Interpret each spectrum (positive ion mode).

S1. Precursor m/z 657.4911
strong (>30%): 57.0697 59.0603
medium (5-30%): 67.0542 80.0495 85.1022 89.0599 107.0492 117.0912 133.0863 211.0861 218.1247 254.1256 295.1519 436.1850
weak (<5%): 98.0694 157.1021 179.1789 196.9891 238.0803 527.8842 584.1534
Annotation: Low-mass fragments fit 133.0863 C6H13O3+, 117.0912 C6H13O2+, 107.0492 C7H7O+, 89.0599 C4H9O2+, 80.0495 C5H6N+, 67.0542 C5H7+, 59.0603 C2H7N2+, 57.0697 C4H9+.

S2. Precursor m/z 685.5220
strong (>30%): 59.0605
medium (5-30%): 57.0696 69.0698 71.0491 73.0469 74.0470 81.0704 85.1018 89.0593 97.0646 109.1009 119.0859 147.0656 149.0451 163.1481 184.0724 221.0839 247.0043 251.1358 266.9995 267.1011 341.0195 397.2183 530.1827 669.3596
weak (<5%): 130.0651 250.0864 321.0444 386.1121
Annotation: Low-mass fragments fit 163.1481 C12H19+, 119.0859 C9H11+, 109.1009 C8H13+, 97.0646 C6H9O+, 89.0593 C4H9O2+, 85.1018 C6H13+, 81.0704 C6H9+, 71.0491 C4H7O+, 69.0698 C5H9+, 59.0605 C2H7N2+, 57.0696 C4H9+.

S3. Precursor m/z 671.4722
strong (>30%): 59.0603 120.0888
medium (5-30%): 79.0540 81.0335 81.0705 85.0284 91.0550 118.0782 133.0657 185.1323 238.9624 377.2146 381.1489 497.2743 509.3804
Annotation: Low-mass fragments fit 85.0284 C4H5O2+, 81.0705 C6H9+, 81.0335 C5H5O+, 79.0540 C6H7+, 59.0603 C2H7N2+.
